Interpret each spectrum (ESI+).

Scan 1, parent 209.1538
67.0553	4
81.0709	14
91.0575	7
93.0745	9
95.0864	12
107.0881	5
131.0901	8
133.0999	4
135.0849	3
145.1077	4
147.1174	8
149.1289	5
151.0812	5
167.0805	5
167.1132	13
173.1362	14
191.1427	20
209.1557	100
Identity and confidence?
Ion formula C13H21O2+; adduct and structure open. Elutes at 3.0 min.

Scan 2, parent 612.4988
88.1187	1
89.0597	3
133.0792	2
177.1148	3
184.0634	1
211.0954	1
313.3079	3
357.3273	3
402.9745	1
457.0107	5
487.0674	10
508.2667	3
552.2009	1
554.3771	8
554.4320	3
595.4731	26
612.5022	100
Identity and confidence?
Precursor loses NH3 to 595.4731. By mass alone: 89.0597 C4H9O2+. Elutes at 3.3 min.

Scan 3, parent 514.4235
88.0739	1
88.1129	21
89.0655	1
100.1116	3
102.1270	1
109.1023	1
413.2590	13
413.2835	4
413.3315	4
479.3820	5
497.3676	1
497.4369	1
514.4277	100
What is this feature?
By mass alone: 102.1270 C6H16N+, 100.1116 C6H14N+, 88.1129 C5H14N+. Elutes at 3.8 min.

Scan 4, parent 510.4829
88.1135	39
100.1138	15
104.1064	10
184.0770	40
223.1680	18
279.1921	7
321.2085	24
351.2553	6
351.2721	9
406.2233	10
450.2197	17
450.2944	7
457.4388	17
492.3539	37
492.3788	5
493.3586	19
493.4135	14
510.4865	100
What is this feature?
By mass alone: 104.1064 C5H14NO+, 88.1135 C5H14N+. Elutes at 4.2 min.

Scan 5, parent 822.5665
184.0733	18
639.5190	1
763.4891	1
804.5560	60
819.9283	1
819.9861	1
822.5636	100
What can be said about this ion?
Likely the lipid PC 38:6;O (C46H80NO9P, [M+H]+). Elutes at 4.9 min.
Peak formulas, by exact mass: 184.0733 = C5H15NO4P+; 804.5560 = C46H79NO8P+ loss of H2O; 822.5636 = precursor

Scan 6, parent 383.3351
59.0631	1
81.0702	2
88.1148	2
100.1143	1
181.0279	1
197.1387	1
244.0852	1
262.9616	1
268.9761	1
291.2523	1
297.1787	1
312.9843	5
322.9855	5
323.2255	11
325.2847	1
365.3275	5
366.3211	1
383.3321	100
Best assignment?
Precursor loses H2O to 365.3275. By mass alone: 81.0702 C6H9+. Elutes at 2.7 min.

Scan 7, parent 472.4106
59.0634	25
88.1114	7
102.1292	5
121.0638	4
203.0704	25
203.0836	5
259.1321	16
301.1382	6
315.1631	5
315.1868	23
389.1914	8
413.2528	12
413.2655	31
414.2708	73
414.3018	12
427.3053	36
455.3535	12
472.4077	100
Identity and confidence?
By mass alone: 102.1292 C6H16N+, 88.1114 C5H14N+. Elutes at 3.9 min.

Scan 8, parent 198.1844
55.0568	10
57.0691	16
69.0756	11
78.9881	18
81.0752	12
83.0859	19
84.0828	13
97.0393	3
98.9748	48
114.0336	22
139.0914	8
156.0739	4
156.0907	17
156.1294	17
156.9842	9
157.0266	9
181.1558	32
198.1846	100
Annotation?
Best ion formula, uncertain: C12H24NO+. This spectrum alone may not be enough to confirm it. Elutes at 3.0 min.

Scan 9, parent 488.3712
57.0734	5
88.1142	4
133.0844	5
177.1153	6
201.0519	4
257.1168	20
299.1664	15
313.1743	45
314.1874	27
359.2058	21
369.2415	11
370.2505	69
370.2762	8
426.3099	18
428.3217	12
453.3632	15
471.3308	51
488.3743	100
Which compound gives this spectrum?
Best ion formula, uncertain: C30H50NO4+. Elutes at 3.6 min.

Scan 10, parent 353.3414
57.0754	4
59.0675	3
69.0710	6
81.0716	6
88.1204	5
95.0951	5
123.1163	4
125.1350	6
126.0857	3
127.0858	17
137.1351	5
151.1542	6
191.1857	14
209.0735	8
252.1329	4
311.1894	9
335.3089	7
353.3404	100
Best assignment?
By mass alone: 69.0710 C5H9+. Elutes at 2.8 min.

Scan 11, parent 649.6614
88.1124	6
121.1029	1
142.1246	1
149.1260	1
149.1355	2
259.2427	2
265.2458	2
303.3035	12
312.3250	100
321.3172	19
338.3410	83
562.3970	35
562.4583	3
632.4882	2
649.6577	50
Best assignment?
Best ion formula, uncertain: C42H85N2O2+. Elutes at 4.5 min.
Peak formulas, by exact mass: 88.1124 = C5H14N+; 312.3250 = C20H42NO+; 321.3172 = C22H41O+; 338.3410 = C22H44NO+; 649.6577 = precursor

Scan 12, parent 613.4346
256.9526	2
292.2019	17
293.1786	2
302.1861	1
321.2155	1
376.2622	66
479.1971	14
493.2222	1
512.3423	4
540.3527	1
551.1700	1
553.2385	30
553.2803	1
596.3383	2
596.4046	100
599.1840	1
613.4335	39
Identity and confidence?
Tentative formulas, best first: C35H57N4O5+ (score 0.09, explains 62%). Elutes at 2.8 min.

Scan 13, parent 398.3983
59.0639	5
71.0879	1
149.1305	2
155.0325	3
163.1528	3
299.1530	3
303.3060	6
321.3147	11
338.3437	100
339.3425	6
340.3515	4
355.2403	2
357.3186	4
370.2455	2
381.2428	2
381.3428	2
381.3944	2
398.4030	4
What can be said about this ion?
Tentative formulas, best first: C25H52NO2+ (score 0.48, explains 37%). Elutes at 4.5 min.

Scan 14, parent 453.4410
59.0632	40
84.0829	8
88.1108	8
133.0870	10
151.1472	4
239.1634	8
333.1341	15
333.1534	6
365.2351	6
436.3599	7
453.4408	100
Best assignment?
Ion formula C28H57N2O2+; adduct and structure open. This ion alone may not settle the call. Elutes at 3.8 min.

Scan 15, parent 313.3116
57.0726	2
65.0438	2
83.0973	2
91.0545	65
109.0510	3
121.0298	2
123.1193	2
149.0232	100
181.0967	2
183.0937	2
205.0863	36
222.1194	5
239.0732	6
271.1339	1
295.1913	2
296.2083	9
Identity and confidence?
Best ion formula, uncertain: C20H41O2+. Much of the strong signal is not assigned to this ion. Elutes at 3.1 min.

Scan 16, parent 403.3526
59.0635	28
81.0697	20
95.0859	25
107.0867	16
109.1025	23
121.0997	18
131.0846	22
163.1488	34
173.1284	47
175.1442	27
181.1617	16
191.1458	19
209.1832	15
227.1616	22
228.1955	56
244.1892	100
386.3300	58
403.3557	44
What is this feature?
Ion formula C22H47N2O4+; adduct and structure open. This ion alone may not settle the call. Elutes at 3.1 min.

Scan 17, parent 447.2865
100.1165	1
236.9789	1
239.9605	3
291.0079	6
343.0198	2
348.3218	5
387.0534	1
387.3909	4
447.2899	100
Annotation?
Best ion formula, uncertain: C28H40NaO3+. This ion alone may not settle the call. Elutes at 4.2 min.

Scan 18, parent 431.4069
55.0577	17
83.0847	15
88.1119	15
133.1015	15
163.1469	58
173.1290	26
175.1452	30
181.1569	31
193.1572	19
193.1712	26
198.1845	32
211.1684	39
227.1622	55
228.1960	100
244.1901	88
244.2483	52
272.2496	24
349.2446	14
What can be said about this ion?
By mass alone: 133.1015 C10H13+, 88.1119 C5H14N+. Elutes at 3.3 min.

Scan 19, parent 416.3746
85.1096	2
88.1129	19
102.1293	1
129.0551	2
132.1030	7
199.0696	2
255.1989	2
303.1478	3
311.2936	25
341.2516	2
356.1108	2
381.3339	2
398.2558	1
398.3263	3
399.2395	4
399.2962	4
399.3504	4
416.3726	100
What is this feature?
Best ion formula, uncertain: C24H50NO4+. Likely class: Fatty Acyls. Elutes at 3.9 min.
Structure candidates, most likely first: CCCCCCCCCCCCCCCCCC(=O)OCCN(CCO)CCO as [M+H]+, p=19%; Dilauroyl peroxide, CCCCCCCCCCCC(=O)OOC(=O)CCCCCCCCCCC as [M+NH4]+, p=4%; 2-[2-(2-aminoethoxy)ethoxy]ethyl octadecanoate, CCCCCCCCCCCCCCCCCC(=O)OCCOCCOCCN as [M+H]+, p=3%; something else, p=74%
Peak formulas, by exact mass: 88.1129 = C5H14N+; 129.0551 = C6H9O3+; 132.1030 = C6H14NO2+; 311.2936 = C20H39O2+; 399.3504 = C24H47O4+ loss of NH3; 416.3726 = precursor

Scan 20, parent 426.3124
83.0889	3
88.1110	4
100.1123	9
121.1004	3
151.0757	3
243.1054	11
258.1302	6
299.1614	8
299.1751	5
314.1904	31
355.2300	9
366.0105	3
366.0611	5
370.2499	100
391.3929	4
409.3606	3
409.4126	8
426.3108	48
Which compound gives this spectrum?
Tentative formulas, best first: C24H45NO3P+ (score 0.10, explains 43%). Precursor loses C4H8 to 370.2499. By mass alone: 100.1123 C6H14N+. Elutes at 4.9 min.

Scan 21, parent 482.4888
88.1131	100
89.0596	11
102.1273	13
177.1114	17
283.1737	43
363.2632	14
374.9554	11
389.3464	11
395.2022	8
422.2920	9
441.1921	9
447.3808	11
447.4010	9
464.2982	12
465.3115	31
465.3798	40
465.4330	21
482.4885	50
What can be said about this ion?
By mass alone: 102.1273 C6H16N+, 89.0596 C4H9O2+, 88.1131 C5H14N+. Elutes at 3.7 min.

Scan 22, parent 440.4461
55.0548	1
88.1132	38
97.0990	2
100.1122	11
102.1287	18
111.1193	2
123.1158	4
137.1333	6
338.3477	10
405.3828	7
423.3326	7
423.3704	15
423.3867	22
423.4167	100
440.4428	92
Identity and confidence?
By mass alone: 137.1333 C10H17+, 102.1287 C6H16N+, 100.1122 C6H14N+, 88.1132 C5H14N+. Elutes at 4.7 min.

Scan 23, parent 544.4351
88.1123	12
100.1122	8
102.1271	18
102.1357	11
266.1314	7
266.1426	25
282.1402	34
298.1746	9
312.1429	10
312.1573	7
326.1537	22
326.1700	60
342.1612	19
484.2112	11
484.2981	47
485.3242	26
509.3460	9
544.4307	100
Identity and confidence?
By mass alone: 102.1271 C6H16N+, 100.1122 C6H14N+, 88.1123 C5H14N+. Elutes at 3.0 min.

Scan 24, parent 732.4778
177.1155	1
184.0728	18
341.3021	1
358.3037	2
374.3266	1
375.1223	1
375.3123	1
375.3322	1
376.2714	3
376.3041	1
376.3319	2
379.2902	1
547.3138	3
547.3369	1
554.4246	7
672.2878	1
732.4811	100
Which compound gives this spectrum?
Best ion formula, uncertain: C38H71NO10P+. Elutes at 2.9 min.
Peak formulas, by exact mass: 184.0728 = C5H15NO4P+; 374.3266 = C21H44NO4+; 375.3123 = C21H43O5+; 376.2714 = C19H38NO6+; 732.4811 = precursor

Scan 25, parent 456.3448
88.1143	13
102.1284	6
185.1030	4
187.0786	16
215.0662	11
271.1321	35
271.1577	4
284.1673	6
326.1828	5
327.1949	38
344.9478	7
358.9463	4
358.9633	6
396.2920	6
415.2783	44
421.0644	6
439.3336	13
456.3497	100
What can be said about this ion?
Best ion formula, uncertain: C29H46NO3+. A better scan would help confirm this. Elutes at 4.2 min.

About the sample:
Species: Mus musculus
This injection: health: control; enos background: +/+; genotype: db/m; material: plasma
Data set: Metabolomics Workbench ST000672 - GNPS - Diabetic Microvascular Plasma/Tissue Comparison (part II)
